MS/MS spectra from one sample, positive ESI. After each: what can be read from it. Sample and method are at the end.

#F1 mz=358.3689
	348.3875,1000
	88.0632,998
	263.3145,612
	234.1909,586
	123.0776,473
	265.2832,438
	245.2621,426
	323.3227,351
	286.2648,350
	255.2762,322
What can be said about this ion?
Best ion formula, uncertain: C22H48NO2+. Much of the strong signal is not assigned to this ion. RT = 16.2 min

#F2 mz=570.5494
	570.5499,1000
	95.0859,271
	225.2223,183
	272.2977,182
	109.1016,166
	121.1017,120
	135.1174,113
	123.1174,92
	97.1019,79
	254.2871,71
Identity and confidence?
By mass alone: 135.1174 C10H15+, 123.1174 C9H15+, 121.1017 C9H13+, 109.1016 C8H13+, 97.1019 C7H13+, 95.0859 C7H11+. No formula scored well. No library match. RT = 16.2 min

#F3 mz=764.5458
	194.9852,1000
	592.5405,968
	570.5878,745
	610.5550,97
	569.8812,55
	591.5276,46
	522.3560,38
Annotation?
Best ion formula, uncertain: C40H79NO10P+. RT = 16.3 min

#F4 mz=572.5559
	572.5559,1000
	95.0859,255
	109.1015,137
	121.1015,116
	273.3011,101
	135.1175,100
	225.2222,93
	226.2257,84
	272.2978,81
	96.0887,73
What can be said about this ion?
By mass alone: 135.1175 C10H15+, 121.1015 C9H13+, 109.1015 C8H13+, 95.0859 C7H11+. No formula scored well. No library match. RT = 16.3 min

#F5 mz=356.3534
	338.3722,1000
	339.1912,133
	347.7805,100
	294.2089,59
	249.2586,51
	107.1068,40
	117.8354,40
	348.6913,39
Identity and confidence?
Composition C22H46NO2+; not identified further. Much of the strong signal is not assigned to this ion. RT = 16.3 min

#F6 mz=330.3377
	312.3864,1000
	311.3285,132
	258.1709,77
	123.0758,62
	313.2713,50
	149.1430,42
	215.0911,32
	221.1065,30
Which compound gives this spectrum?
Best ion formula, uncertain: C20H44NO2+. Much of the strong signal is not assigned to this ion. RT = 16.3 min

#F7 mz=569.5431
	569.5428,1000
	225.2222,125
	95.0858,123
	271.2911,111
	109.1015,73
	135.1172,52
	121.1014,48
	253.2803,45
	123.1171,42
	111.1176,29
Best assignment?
By mass alone: 135.1172 C10H15+, 123.1171 C9H15+, 121.1014 C9H13+, 111.1176 C8H15+, 109.1015 C8H13+, 95.0858 C7H11+. No formula scored well. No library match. RT = 16.3 min

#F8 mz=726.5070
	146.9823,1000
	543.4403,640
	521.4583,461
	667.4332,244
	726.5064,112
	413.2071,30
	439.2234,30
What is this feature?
C38H74NNaO8P+; most likely C38H74NO8P as [M+Na]+. No structure assigned. Likely class: Glycerophospholipids. RT = 16.4 min.
Peak assignments: m/z 146.9823 C2H5NaO4P+; m/z 521.4583 C33H61O4+; m/z 543.4403 C33H60NaO4+; m/z 667.4332 C35H65NaO8P+ loss of C3H9N; m/z 726.5064 precursor

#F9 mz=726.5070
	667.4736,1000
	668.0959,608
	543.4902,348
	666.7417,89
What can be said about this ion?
C38H74NNaO8P+; most likely C38H74NO8P as [M+Na]+. No structure assigned. Likely class: Glycerophospholipids. This scan alone may not settle the call. RT = 16.4 min.
Peak assignments: m/z 543.4902 C33H68O3P+; m/z 667.4736 C38H68O7P+ loss of H6NNaO

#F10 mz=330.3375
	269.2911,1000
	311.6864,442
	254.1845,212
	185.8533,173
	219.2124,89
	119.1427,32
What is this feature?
Best ion formula, uncertain: C20H44NO2+. Much of the strong signal is not assigned to this ion. RT = 16.5 min

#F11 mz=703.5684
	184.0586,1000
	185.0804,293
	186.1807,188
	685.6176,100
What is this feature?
Best ion formula, uncertain: C47H75O4+. This scan alone may not settle the call. Much of the strong signal is not assigned to this ion. RT = 16.5 min

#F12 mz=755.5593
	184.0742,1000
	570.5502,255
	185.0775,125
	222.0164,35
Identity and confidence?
Tentative formulas, best first: C45H75N2O7+ (69% of fragment height). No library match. RT = 16.5 min

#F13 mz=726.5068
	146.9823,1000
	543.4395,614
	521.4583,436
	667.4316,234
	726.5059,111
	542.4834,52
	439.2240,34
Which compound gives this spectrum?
C38H74NNaO8P+; most likely C38H74NO8P as [M+Na]+. No structure assigned. Likely class: Glycerophospholipids. RT = 16.5 min.
Peak assignments: m/z 146.9823 C2H5NaO4P+; m/z 521.4583 C33H61O4+; m/z 543.4395 C33H60NaO4+; m/z 667.4316 C35H65NaO8P+ loss of C3H9N; m/z 726.5059 precursor

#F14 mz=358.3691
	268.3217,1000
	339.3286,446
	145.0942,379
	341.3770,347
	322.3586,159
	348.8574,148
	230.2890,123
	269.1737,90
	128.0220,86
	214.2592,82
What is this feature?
Best ion formula, uncertain: C22H48NO2+. RT = 16.5 min

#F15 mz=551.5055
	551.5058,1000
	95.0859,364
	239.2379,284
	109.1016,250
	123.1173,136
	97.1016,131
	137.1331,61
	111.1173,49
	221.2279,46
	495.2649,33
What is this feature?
Composition C35H67O4+; not identified further. Likely class: Glycerolipids. RT = 16.6 min.
Peak assignments: m/z 95.0859 C7H11+; m/z 97.1016 C7H13+; m/z 109.1016 C8H13+; m/z 111.1173 C8H15+; m/z 123.1173 C9H15+; m/z 137.1331 C10H17+; m/z 221.2279 C16H29+; m/z 239.2379 C16H31O+; m/z 551.5058 precursor

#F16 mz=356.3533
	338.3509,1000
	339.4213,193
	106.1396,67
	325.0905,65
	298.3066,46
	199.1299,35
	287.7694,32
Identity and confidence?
Composition C22H46NO2+; not identified further. Much of the strong signal is not assigned to this ion. RT = 16.6 min

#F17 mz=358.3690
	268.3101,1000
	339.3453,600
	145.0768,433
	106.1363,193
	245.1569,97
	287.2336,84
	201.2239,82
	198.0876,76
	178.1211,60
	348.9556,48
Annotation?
Best ion formula, uncertain: C22H48NO2+. RT = 16.7 min

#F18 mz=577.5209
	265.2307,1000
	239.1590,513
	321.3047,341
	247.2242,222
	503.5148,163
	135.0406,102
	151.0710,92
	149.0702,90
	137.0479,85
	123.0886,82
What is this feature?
Best ion formula, uncertain: C37H69O4+. This scan alone may not settle the call. Much of the strong signal is not assigned to this ion. RT = 16.7 min

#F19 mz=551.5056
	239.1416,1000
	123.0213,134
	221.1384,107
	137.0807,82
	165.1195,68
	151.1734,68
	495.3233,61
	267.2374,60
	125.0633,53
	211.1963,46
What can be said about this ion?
Composition C35H67O4+; not identified further. This scan alone may not settle the call. RT = 16.7 min

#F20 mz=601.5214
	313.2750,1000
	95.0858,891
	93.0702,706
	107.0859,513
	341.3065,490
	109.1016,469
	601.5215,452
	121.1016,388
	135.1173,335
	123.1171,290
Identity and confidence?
Best ion formula, uncertain: C39H69O4+. RT = 16.7 min.
Peak assignments: m/z 93.0702 C7H9+; m/z 95.0858 C7H11+; m/z 107.0859 C8H11+; m/z 109.1016 C8H13+; m/z 121.1016 C9H13+; m/z 123.1171 C9H15+; m/z 135.1173 C10H15+; m/z 313.2750 C19H37O3+; m/z 341.3065 C21H41O3+; m/z 601.5215 precursor

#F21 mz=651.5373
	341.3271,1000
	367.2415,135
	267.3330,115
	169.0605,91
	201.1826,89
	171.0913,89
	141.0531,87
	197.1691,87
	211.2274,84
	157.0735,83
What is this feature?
Composition C43H71O4+; not identified further. This scan alone may not settle the call. Much of the strong signal is not assigned to this ion. RT = 16.7 min

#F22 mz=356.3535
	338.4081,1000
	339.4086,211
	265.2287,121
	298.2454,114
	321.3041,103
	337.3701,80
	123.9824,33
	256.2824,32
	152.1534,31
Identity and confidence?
Composition C22H46NO2+; not identified further. This scan alone may not settle the call. Much of the strong signal is not assigned to this ion. RT = 16.8 min

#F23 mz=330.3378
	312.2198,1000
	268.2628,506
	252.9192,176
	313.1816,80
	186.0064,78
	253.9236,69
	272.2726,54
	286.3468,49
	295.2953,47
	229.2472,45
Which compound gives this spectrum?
Best ion formula, uncertain: C20H44NO2+. Much of the strong signal is not assigned to this ion. RT = 16.8 min

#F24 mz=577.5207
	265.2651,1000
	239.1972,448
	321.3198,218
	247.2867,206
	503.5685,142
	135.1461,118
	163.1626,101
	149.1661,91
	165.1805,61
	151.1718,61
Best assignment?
Composition C37H69O4+; not identified further. This scan alone may not settle the call. Much of the strong signal is not assigned to this ion. RT = 16.8 min

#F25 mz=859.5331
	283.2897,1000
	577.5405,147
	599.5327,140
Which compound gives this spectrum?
Best ion formula, uncertain: C43H81NaO13P+. This scan alone may not settle the call. Much of the strong signal is not assigned to this ion. RT = 16.8 min

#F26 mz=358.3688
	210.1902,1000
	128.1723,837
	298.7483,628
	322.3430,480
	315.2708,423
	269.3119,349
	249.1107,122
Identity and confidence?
Best ion formula, uncertain: C22H48NO2+. RT = 16.9 min

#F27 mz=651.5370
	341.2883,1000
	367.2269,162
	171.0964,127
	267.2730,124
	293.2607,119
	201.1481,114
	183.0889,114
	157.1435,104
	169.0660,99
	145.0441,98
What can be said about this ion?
Best ion formula, uncertain: C43H71O4+. This scan alone may not settle the call. Much of the strong signal is not assigned to this ion. RT = 16.9 min

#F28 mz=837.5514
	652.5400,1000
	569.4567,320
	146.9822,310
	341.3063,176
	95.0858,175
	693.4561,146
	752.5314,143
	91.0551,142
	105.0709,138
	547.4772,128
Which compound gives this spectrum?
Best ion formula, uncertain: C46H79NO10P+. The selected precursor is its M+1 isotope peak. RT = 16.9 min

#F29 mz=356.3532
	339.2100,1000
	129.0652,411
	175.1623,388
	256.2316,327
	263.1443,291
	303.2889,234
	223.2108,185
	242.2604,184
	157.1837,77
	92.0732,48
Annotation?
Composition C22H46NO2+; not identified further. Much of the strong signal is not assigned to this ion. RT = 16.9 min

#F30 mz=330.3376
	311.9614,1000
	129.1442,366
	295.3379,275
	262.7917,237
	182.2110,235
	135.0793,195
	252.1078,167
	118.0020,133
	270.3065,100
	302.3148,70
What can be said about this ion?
Best ion formula, uncertain: C20H44NO2+. Much of the strong signal is not assigned to this ion. RT = 16.9 min

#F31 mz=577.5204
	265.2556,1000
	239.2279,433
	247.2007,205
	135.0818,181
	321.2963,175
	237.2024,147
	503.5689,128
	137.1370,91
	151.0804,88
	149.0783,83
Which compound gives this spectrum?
Composition C37H69O4+; not identified further. This scan alone may not settle the call. Much of the strong signal is not assigned to this ion. RT = 17.0 min

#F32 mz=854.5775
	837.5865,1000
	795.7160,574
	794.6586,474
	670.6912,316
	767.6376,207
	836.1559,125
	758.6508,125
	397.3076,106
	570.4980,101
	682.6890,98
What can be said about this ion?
Best ion formula, uncertain: C43H85NO13P+. This scan alone may not settle the call. Much of the strong signal is not assigned to this ion. RT = 17.0 min

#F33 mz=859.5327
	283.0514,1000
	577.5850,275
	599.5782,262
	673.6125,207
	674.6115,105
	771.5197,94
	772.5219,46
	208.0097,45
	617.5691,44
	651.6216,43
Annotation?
Probably PI 34:1, C43H81O13P, as [M+Na]+. This scan alone may not settle the call. RT = 17.0 min.
Peak assignments: m/z 599.5782 C41H75O2+

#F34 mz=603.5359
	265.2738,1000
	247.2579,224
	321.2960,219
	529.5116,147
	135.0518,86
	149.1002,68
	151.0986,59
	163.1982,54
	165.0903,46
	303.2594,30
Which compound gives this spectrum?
Best ion formula, uncertain: C39H71O4+. This scan alone may not settle the call. Much of the strong signal is not assigned to this ion. RT = 17.1 min

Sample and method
Sample origin: Homo sapiens
Mass spectrometer: LTQ Orbitrap Velos
Time: 48 h
Strain: HEK293T
Material: cells
Treatment: viral protein NSP11 plasmid
Study: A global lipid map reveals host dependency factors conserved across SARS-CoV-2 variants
